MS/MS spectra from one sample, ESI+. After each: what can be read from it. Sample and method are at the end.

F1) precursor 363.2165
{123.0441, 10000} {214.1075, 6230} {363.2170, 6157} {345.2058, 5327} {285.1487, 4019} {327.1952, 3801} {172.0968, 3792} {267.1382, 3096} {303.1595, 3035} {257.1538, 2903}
Likely formula C21H30O5 ([M+H]+, ion C21H31O5+). RT 298 s.
Peak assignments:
123.0441: C7H7O2+
257.1538: C17H21O2+ (C4H10O3 lost)
267.1382: C18H19O2+ (C3H12O3 lost)
285.1487: C18H21O3+ (C3H10O2 lost)
303.1595: C18H23O4+ (C3H8O lost)
327.1952: C21H27O3+ (2 H2O lost)
345.2058: C21H29O4+ (H2O lost)
363.2170: precursor

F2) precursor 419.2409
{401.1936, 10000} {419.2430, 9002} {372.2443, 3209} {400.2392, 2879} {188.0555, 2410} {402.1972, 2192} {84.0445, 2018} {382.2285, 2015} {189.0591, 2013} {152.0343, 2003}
The ion is C22H36NaO6+. A better scan would help confirm this. Much of the strong signal is not assigned to this ion. RT 300 s.

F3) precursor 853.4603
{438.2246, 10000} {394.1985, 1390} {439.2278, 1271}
Best ion formula, uncertain: C48H66N2NaO10+. This ion alone may not settle the call. RT 300 s.
Peak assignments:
394.1985: C22H29NNaO4+
438.2246: C24H33NNaO5+

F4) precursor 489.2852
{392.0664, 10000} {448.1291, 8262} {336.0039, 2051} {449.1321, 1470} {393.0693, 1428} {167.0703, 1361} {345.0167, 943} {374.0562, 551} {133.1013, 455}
The ion is C28H41O7+. A better scan would help confirm this. Much of the strong signal is not assigned to this ion. RT 301 s.

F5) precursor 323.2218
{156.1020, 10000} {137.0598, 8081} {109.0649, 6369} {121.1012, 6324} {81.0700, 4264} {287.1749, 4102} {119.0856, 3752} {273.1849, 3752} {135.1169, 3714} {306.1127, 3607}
Best ion formula, uncertain: C19H31O4+. RT 302 s.
Peak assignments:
81.0700: C6H9+
109.0649: C7H9O+
119.0856: C9H11+
135.1169: C10H15+ (C9H16O4 lost)
137.0598: C8H9O2+ (C11H22O2 lost)
273.1849: C18H25O2+ (CH6O2 lost)

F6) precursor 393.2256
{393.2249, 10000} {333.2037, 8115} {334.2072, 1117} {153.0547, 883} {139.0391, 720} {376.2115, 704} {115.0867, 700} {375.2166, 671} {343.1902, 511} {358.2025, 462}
Best ion formula, uncertain: C20H34NaO6+. RT 303 s.
Peak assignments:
139.0391: C7H7O3+
153.0547: C8H9O3+
333.2037: C18H30NaO4+ (C2H4O2 lost)
393.2249: precursor

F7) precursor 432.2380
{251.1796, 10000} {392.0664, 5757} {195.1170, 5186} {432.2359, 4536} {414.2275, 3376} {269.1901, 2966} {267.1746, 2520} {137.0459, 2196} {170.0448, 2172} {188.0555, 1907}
Likely formula C24H33NO6 ([M+H]+, ion C24H34NO6+). A better scan would help confirm this. RT 304 s.
Peak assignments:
170.0448: C7H8NO4+
188.0555: C7H10NO5+
195.1170: C15H15+
251.1796: C19H23+ (C5H11NO6 lost)
267.1746: C19H23O+ (C5H11NO5 lost)
269.1901: C19H25O+ (C5H9NO5 lost)
414.2275: C24H32NO5+ (H2O lost)
432.2359: precursor

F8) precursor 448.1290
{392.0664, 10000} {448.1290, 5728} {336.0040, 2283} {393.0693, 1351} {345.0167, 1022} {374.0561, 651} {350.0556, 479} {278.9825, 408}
Likely metal adduct ion. RT 306 s.

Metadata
Species: Alternaria
MS platform: Q Exactive
Time: 3 weeks
Material: fungal culture extract
Method: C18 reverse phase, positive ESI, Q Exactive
Extract: ethyl acetate
Dataset: Chemical and Genetic Fungal Diversity
